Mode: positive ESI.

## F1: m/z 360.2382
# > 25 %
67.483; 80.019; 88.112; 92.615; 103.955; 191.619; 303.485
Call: Ion formula probably C18H34NO6+. A better scan would help confirm this. Much of the strong signal is not assigned to this ion. The spectrum may be mixed. Observed at 16.1 min. CE 30.

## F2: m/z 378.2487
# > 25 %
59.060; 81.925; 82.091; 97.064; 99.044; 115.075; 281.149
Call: Ion formula probably C18H36NO7+. A better scan would help confirm this. The spectrum may be mixed. Observed at 16.1 min. CE 30.

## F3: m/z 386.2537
# > 25 %
88.112 [C5H14N+]; 102.128 [C6H16N+]
# ≤ 25 %
68.731; 135.209; 173.711
Call: Ion formula probably C20H36NO6+. A better scan would help confirm this. The spectrum may be mixed. Observed at 16.1 min. CE 30.

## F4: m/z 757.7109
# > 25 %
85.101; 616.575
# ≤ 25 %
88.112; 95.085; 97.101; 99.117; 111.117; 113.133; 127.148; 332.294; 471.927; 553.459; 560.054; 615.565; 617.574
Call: Low-mass fragments fit 111.117 C8H15+, 99.117 C7H15+, 95.085 C7H11+, 88.112 C5H14N+, 85.101 C6H13+. The spectrum may be mixed. Observed at 16.1 min. CE 30.

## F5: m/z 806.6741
# > 25 %
184.073 [C5H15NO4P+]; 185.077
# ≤ 25 %
86.097; 186.077; 334.916; 516.519
Call: Ion formula probably C44H93N3O7P+. Another ion of the same compound would help confirm this. Observed at 16.1 min. CE 30.

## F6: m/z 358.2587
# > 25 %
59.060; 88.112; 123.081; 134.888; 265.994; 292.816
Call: Ion formula probably C19H36NO5+. A better scan would help confirm this. Much of the strong signal is not assigned to this ion. The spectrum may be mixed. Observed at 16.1 min. CE 30.

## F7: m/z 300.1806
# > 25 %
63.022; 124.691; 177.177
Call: Ion formula probably C15H26NO5+. Another ion of the same compound would help confirm this. Much of the strong signal is not assigned to this ion. Observed at 16.1 min. CE 30.

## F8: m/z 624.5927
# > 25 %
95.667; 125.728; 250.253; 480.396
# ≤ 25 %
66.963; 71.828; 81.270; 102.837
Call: Tentatively the lipid Cer 39:1;O3 (C39H77NO4, [M+H]+). Much of the strong signal is not assigned to this ion. Observed at 16.1 min. CE 30.

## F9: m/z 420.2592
# > 25 %
59.060; 74.097 [C4H12N+]; 88.112 [C5H14N+]; 97.065 [C6H9O+]; 137.836
Call: Ion formula probably C20H38NO8+. A better scan would help confirm this. Observed at 16.2 min. CE 30.

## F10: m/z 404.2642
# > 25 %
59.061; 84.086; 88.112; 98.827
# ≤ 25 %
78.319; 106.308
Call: Ion formula probably C20H38NO7+. Another ion of the same compound would help confirm this. Much of the strong signal is not assigned to this ion. Observed at 16.2 min. CE 30.

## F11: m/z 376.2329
# > 25 %
59.060; 71.041; 79.054 [C6H7+]; 88.112 [C5H14N+]; 99.044 [C5H7O2+]; 119.059; 160.088 [C11H12O+•]; 202.165
Call: Ion formula probably C18H34NO7+. A better scan would help confirm this. Observed at 16.2 min. CE 30.

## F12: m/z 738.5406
# > 25 %
120.966; 164.008 [C2H8NNaO4P+]; 307.299 [C21H39O+]; 695.497 [C38H73NaO7P+ (C2H5N lost)]; 738.535 [C40H78NNaO7P+ (precursor)]
# ≤ 25 %
83.085 [C6H11+]; 95.085 [C7H11+]; 97.065 [C6H9O+]; 97.100 [C7H13+]; 145.998 [C2H6NNaO3P+]; 149.133 [C11H17+]; 163.149 [C12H19+]; 259.975; 427.220 [C20H37NaO6P+]; 575.538 [C38H71O3+]; 597.518
Call: Likely formula C40H78NO7P ([M+Na]+, ion C40H78NNaO7P+). Class: Glycerophospholipids. Observed at 16.2 min. CE 30.

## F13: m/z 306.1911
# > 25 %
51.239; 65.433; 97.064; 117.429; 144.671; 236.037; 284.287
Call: Ion formula probably C14H28NO6+. Another ion of the same compound would help confirm this. Much of the strong signal is not assigned to this ion. Observed at 16.2 min. CE 30.

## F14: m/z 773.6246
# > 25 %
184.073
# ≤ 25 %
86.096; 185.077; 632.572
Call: Lipid PC O-36:2 (C44H86NO7P, [M+H]+); chains and positions are not fixed. The selected precursor is its M+1 isotope peak. The spectrum may be mixed. Observed at 16.2 min. CE 30.

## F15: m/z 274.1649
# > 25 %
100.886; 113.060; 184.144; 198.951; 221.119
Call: Ion formula probably C13H24NO5+. A better scan would help confirm this. The spectrum may be mixed. Observed at 16.2 min. CE 30.

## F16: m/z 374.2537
# > 25 %
59.060; 88.112 [C5H14N+]
Call: Ion formula probably C19H36NO6+. A better scan would help confirm this. The spectrum may be mixed. Observed at 16.2 min. CE 30.

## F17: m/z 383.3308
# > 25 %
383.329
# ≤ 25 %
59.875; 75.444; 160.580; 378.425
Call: Ion formula probably C27H43O+. A better scan would help confirm this. The spectrum may be mixed. Observed at 16.2 min. CE 30.

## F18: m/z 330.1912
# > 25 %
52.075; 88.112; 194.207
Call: Ion formula probably C16H28NO6+. A better scan would help confirm this. The spectrum may be mixed. Observed at 16.2 min. CE 30.

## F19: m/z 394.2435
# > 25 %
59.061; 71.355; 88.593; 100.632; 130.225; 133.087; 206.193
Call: Ion formula probably C18H36NO8+. Another ion of the same compound would help confirm this. Much of the strong signal is not assigned to this ion. The spectrum may be mixed. Observed at 16.2 min. CE 30.

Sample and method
Organism or sample type: Caenorhabditis elegans
Instrument: Thermo Orbitrap ID-X Tribrid
Method: positive mode lipidomics, C18
Material: whole worms (day 1 adults)
Time: day 1 adult
Medium: NGM plates with OP50, 51 mM NaCl
Genotype: osm-8(dr170) mutant
This injection: sample source: C.Elegans tissue
Data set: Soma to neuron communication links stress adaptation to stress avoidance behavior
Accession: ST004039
